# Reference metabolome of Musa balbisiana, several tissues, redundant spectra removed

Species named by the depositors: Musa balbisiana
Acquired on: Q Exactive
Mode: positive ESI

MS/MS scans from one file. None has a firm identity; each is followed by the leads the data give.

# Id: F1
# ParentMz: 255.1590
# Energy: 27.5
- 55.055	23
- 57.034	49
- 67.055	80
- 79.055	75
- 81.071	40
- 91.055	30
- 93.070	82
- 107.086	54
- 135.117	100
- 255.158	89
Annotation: Fragments with one fitting formula: 135.117 C10H15+, 107.086 C8H11+, 93.070 C7H9+, 91.055 C7H7+, 81.071 C6H9+, 79.055 C6H7+. Often a marker: 91.055 (benzyl or tropylium); isomers are possible.

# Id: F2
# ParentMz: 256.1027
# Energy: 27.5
- 56.966	47
- 61.029	55 (C2H5O2+)
- 85.029	69 (C4H5O2+)
- 97.029	49 (C5H5O2+)
- 117.019	42 (C4H5O4+)
- 119.019	46
- 161.066	43
- 189.039	100 (C7H9O6+ (CH9NO2 lost))
- 190.987	47
- 196.013	48
Annotation: Best ion formula, uncertain: C8H18NO8+. Confidence 0.82.

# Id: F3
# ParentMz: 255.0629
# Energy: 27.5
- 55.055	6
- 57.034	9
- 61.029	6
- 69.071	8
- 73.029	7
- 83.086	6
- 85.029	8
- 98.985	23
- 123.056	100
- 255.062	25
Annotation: Fragments with one fitting formula: 123.056 C6H7N2O+, 85.029 C4H5O2+, 83.086 C6H11+, 69.071 C5H9+.

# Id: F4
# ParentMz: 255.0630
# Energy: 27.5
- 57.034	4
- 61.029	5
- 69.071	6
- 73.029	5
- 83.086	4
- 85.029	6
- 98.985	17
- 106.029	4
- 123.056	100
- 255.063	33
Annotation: Fragments with one fitting formula: 123.056 C6H7N2O+, 85.029 C4H5O2+, 69.071 C5H9+.

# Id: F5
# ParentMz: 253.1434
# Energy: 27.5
- 67.055	29 (C5H7+)
- 81.071	26 (C6H9+)
- 91.055	20 (C7H7+)
- 98.985	58
- 105.070	17 (C8H9+)
- 107.086	15 (C8H11+)
- 109.102	30 (C8H13+)
- 133.101	32 (C10H13+)
- 151.112	21 (C10H15O+)
- 253.144	100 (C14H21O4+ precursor)
Annotation: The ion is C14H21O4+. Confidence 0.99.

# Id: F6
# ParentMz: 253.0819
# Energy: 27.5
- 74.024	7 (C2H4NO2+)
- 98.985	100
- 134.060	22 (C8H8NO+)
- 146.060	35 (C9H8NO+)
- 162.055	46 (C9H8NO2+ (C2H5NO3 lost))
- 164.034	8 (C8H6NO3+ (C3H7NO2 lost))
- 190.050	7 (C10H8NO3+ (CH5NO2 lost))
- 197.117	6
- 207.077	14 (C10H11N2O3+ (CH2O2 lost))
- 253.084	10 (C11H13N2O5+ precursor)
Annotation: C11H13N2O5+; most likely C11H12N2O5 as [M+H]+. No structure assigned. Confidence 0.95.

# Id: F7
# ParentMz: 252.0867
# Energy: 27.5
- 97.065	11 (C6H9O+)
- 118.065	9 (C8H8N+)
- 120.081	100 (C8H10N+ phenylalanine immonium)
- 136.062	14
- 137.060	9 (C8H9O2+)
- 138.063	11
- 146.060	19 (C9H8NO+)
- 188.071	20 (C11H10NO2+ (CH2O2 + H2O lost))
- 206.081	86 (C11H12NO3+ (CH2O2 lost))
- 235.122	17
Annotation: [M+H]+ of C12H13NO5, probably n-carboxyacetyl-d-phenylalanine, O=C(O)CC(=O)NC(Cc1ccccc1)C(=O)O. Likely class: Carboxylic acids and derivatives. Confidence 0.72.
Structure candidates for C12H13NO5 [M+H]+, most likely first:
n-carboxyacetyl-d-phenylalanine, O=C(O)CC(=O)NC(Cc1ccccc1)C(=O)O: 0.72
other: 0.28

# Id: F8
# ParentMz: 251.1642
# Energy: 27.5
- 69.071	13 (C5H9+)
- 83.050	10 (C5H7O+)
- 93.070	23 (C7H9+)
- 98.985	53
- 121.101	36 (C9H13+)
- 137.060	10 (C8H9O2+)
- 149.096	16 (C10H13O+)
- 167.107	100 (C10H15O2+ (C5H8O lost))
- 234.120	11
- 251.165	17 (C15H23O3+ precursor)
Annotation: C15H23O3+; most likely C15H22O3 as [M+H]+. No structure assigned. Confidence 0.80.

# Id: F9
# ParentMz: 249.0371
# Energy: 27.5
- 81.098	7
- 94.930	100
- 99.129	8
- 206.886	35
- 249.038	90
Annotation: Reads as inorganic or metal-containing ion. Confidence 0.65.

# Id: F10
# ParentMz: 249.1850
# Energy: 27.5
- 57.071	27 (C4H9+)
- 67.055	5 (C5H7+)
- 79.055	6 (C6H7+)
- 91.055	9 (C7H7+)
- 93.070	16 (C7H9+)
- 107.086	6 (C8H11+)
- 121.102	8 (C9H13+)
- 137.060	12 (C8H9O2+)
- 193.123	45 (C12H17O2+ (C4H8 lost))
- 249.185	100 (C16H25O2+ precursor)
Annotation: Tentatively 3',5'-Bis(tert-butyl)-4'-hydroxyacetophenone, CC(=O)c1cc(C(C)(C)C)c(O)c(C(C)(C)C)c1 (C16H24O2, [M+H]+). Confidence 0.62.
Structure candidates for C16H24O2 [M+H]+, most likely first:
3',5'-Bis(tert-butyl)-4'-hydroxyacetophenone, CC(=O)c1cc(C(C)(C)C)c(O)c(C(C)(C)C)c1: 0.62
other: 0.38

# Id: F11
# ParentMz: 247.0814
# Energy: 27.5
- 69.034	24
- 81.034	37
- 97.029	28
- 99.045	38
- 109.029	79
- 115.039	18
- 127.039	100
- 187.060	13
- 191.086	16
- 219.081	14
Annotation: Losses from the precursor: C2H4O2 to 187.060, C5H8O4 to 115.039. Tentative formulas, best first: C10H15O7+ 0.85. The first would be C10H14O7 as [M+H]+. Assuming C10H15O7+: assigned ions: 187.060 C8H11O5+, 127.039 C6H7O3+, 115.039 C5H7O3+, 109.029 C6H5O2+, 99.045 C5H7O2+, 97.029 C5H5O2+, 81.034 C5H5O+, 69.034 C4H5O+.

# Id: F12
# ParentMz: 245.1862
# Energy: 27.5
- 56.966	2
- 69.071	10 (C5H9+)
- 86.097	100 (C5H12N+)
- 98.976	3
- 116.986	3
- 134.997	3
- 177.055	2
- 245.187	6 (C12H25N2O3+ precursor)
Annotation: [M+H]+ of C12H24N2O3; a weak lead is H-Leu-Ile-OH, CCC(C)C(NC(=O)C(N)CC(C)C)C(=O)O or something close to it. Likely class: Carboxylic acids and derivatives. Confidence 0.52.
Structure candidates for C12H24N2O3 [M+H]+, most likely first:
Isoleucylisoleucine, CCC(C)C(N)C(=O)NC(C(=O)O)C(C)CC: 0.06
Leucylleucine, CC(C)CC(N)C(=O)NC(CC(C)C)C(=O)O: 0.05
H-Leu-Ile-OH, CCC(C)C(NC(=O)C(N)CC(C)C)C(=O)O: 0.05
H-Ile-Leu-OH, CCC(C)C(N)C(=O)NC(CC(C)C)C(=O)O: 0.04
other: 0.80

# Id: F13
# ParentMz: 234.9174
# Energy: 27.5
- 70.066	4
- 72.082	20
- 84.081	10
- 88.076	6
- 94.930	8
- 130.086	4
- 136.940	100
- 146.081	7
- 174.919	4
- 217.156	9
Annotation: Losses from the precursor: H3PO4 to 136.940.

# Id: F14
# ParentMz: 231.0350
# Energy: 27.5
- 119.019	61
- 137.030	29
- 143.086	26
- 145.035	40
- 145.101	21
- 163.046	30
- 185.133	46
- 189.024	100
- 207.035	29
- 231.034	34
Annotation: Losses from the precursor: C2H2O to 189.024, C3H2O3 to 145.035.

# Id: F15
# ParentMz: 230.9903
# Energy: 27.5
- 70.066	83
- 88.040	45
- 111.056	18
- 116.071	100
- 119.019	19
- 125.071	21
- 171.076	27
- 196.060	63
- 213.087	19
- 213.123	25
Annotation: Unknown.

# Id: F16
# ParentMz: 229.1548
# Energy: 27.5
- 58.066	5 (C3H8N+)
- 60.082	6 (C3H10N+)
- 70.066	29 (C4H8N+)
- 114.055	3 (C5H8NO2+)
- 116.071	3 (C5H10NO2+)
- 119.019	4
- 124.076	2 (C7H10NO+)
- 142.086	26 (C7H12NO2+ (C4H9NO lost))
- 170.082	2 (C8H12NO3+ (C3H9N lost))
- 229.155	100 (C11H21N2O3+ precursor)
Annotation: Tentatively Tmap, CC(C(=O)N1CCCC1C(=O)[O-])[N+](C)(C)C (C11H21N2O3, [M]+). Likely class: Carboxylic acids and derivatives. Confidence 0.68.
Structure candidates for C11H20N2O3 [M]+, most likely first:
Tmap, CC(C(=O)N1CCCC1C(=O)[O-])[N+](C)(C)C: 0.68
other: 0.32

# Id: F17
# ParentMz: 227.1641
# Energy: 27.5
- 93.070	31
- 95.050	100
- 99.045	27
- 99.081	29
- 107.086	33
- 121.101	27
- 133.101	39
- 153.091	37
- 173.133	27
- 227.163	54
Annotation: Losses from the precursor: 3 H2O to 173.133. Fragments with one fitting formula: 121.101 C9H13+, 107.086 C8H11+, 99.081 C6H11O+, 99.045 C5H7O2+, 95.050 C6H7O+, 93.070 C7H9+.

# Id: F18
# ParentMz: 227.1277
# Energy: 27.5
- 55.055	33 (C4H7+)
- 79.055	34 (C6H7+)
- 81.071	33 (C6H9+)
- 93.071	41 (C7H9+)
- 95.086	41 (C7H11+)
- 100.112	36
- 107.086	35 (C8H11+)
- 135.117	38 (C10H15+ (C2H4O4 lost))
- 163.112	60 (C11H15O+ (CH2O2 + H2O lost))
- 227.127	100 (C12H19O4+ precursor)
Annotation: C12H19O4+; most likely C12H18O4 as [M+H]+. No structure assigned. Confidence 0.85.

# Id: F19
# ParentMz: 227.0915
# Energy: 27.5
- 73.029	39 (C3H5O2+)
- 93.070	8 (C7H9+)
- 95.050	10 (C6H7O+)
- 100.113	23
- 123.045	9 (C7H7O2+)
- 140.047	49 (C7H8O3+•)
- 155.070	66 (C8H11O3+ (C3H4O2 lost))
- 181.050	100 (C9H9O4+ (C2H6O lost))
- 209.080	22 (C11H13O4+ (H2O lost))
- 227.091	29 (C11H15O5+ precursor)
Annotation: Tentatively COc1cc(C(=O)CCO)cc(OC)c1O (C11H14O5, [M+H]+). Likely class: Organooxygen compounds. Confidence 0.66.
Structure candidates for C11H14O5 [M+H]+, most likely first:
COc1cc(C(=O)CCO)cc(OC)c1O: 0.66
other: 0.34

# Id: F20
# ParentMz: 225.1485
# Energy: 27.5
- 55.055	91 (C4H7+)
- 69.071	55 (C5H9+)
- 81.071	57 (C6H9+)
- 83.050	100 (C5H7O+)
- 95.050	44 (C6H7O+)
- 123.081	45 (C8H11O+)
- 137.096	80 (C9H13O+ (C4H8O2 lost))
- 153.127	89 (C10H17O+ (C3H4O2 lost))
- 195.138	62 (C12H19O2+ (CH2O lost))
- 225.149	52 (C13H21O3+ precursor)
Annotation: C13H21O3+; most likely C13H20O3 as [M+H]+. No structure assigned. Confidence 0.72.

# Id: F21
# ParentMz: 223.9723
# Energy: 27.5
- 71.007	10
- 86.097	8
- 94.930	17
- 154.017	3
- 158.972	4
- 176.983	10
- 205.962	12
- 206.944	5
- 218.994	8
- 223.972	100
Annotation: Losses from the precursor: H2O to 205.962, C5H7NO3 to 94.930.

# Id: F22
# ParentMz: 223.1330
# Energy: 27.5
- 83.050	61 (C5H7O+)
- 93.070	66 (C7H9+)
- 98.976	73
- 105.070	65 (C8H9+)
- 107.086	62 (C8H11+)
- 116.986	61
- 119.086	100 (C9H11+)
- 159.117	83 (C12H15+ (CH2O2 + H2O lost))
- 205.122	60 (C13H17O2+ (H2O lost))
- 223.133	91 (C13H19O3+ precursor)
Annotation: C13H19O3+; most likely C13H18O3 as [M+H]+. No structure assigned. Confidence 0.84.

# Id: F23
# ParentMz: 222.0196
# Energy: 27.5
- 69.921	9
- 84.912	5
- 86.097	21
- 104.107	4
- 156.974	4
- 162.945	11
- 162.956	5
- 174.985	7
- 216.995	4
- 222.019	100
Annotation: Best ion formula, uncertain: C5H13KNO4S+. The call may need more than this one scan.

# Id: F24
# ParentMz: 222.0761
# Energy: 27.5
- 70.066	11 (C4H8N+)
- 106.066	6 (C7H8N+)
- 116.050	9 (C8H6N+)
- 116.986	6
- 134.060	21 (C8H8NO+ (C3H4O3 lost))
- 134.997	7
- 135.044	12 (C8H7O2+ (C3H5NO2 lost))
- 162.055	98 (C9H8NO2+ (C2H4O2 lost))
- 176.071	6 (C10H10NO2+ (CH2O2 lost))
- 222.076	100 (C11H12NO4+ precursor)
Annotation: Best ion formula, uncertain: C11H12NO4+. The call may need more than this one scan. Confidence 0.84.
Structure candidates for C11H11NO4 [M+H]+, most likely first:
Methyl 5-hydroxyoxindole-3-acetate, COC(=O)CC1C(=O)Nc2ccc(O)cc21: 0.08
3,5-dihydroxy-3-(2-oxopropyl)-1H-indol-2-one, CC(=O)CC1(O)C(=O)Nc2ccc(O)cc21: 0.03
other: 0.89

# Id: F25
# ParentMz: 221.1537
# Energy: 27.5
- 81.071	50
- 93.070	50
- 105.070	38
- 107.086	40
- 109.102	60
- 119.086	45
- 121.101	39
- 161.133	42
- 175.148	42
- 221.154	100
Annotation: Losses from the precursor: CH2O2 to 175.148, C2H4O2 to 161.133. Fragments with one fitting formula: 161.133 C12H17+, 121.101 C9H13+, 119.086 C9H11+, 109.102 C8H13+, 107.086 C8H11+, 105.070 C8H9+, 93.070 C7H9+, 81.071 C6H9+.

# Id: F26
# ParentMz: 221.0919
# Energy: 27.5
- 67.055	7 (C5H7+)
- 70.066	14 (C4H8N+)
- 81.071	6 (C6H9+)
- 130.065	85 (C9H8N+ (C2H5NO3 lost))
- 132.044	42 (C8H6NO+ (C3H7NO2 lost))
- 157.076	59 (C10H9N2+ (CH2O2 + H2O lost))
- 158.060	88 (C10H8NO+ (CH5NO2 lost))
- 175.087	100 (C10H11N2O+ (CH2O2 lost))
- 203.082	35 (C11H11N2O2+ (H2O lost))
- 221.094	20 (C11H13N2O3+ precursor)
Annotation: Tentatively Oxindolylalanine, NC(CC1C(=O)Nc2ccccc21)C(=O)O (C11H12N2O3, [M+H]+). Confidence 0.61.
Structure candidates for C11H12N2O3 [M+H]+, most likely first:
Oxindolylalanine, NC(CC1C(=O)Nc2ccccc21)C(=O)O: 0.61
O=C(O)C1CC2c3ccccc3NOC2N1: 0.04
2-(3-amino-2-oxo-3,4-dihydro-1H-quinolin-4-yl)acetic acid, NC1C(=O)Nc2ccccc2C1CC(=O)O: 0.04
O=C(O)C1CC2(O)c3ccccc3NC2N1: 0.03
other: 0.28

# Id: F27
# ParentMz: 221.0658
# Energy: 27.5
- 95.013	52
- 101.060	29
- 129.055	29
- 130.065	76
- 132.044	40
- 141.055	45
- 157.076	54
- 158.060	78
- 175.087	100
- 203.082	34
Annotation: Fragments with one fitting formula: 141.055 C7H9O3+, 129.055 C6H9O3+, 101.060 C5H9O2+.

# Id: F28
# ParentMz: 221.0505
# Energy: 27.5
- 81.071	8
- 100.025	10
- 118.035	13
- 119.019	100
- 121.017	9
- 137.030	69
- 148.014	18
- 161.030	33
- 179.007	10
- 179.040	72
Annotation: Losses from the precursor: C2H2O to 179.040, C2H4O2 to 161.030. Fragments with one fitting formula: 81.071 C6H9+.

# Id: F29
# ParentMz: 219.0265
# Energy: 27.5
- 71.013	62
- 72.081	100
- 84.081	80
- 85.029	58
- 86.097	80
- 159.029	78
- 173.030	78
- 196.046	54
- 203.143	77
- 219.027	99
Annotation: Fragments with one fitting formula: 85.029 C4H5O2+, 71.013 C3H3O2+.

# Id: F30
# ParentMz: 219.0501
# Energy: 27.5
- 71.014	100 (C3H3O2+)
- 75.045	29 (C3H7O2+)
- 103.039	32 (C4H7O3+)
- 117.019	14 (C4H5O4+)
- 131.034	81 (C5H7O4+ (C3H4O3 lost))
- 145.013	12 (C5H5O5+ (C3H6O2 lost))
- 145.050	12 (C6H9O4+ (C2H2O3 lost))
- 157.050	17 (C7H9O4+ (CH2O3 lost))
- 159.029	90 (C6H7O5+ (C2H4O2 lost))
- 203.143	30
Annotation: C8H11O7+; most likely C8H10O7 as [M+H]+. No structure assigned. Confidence 0.88.
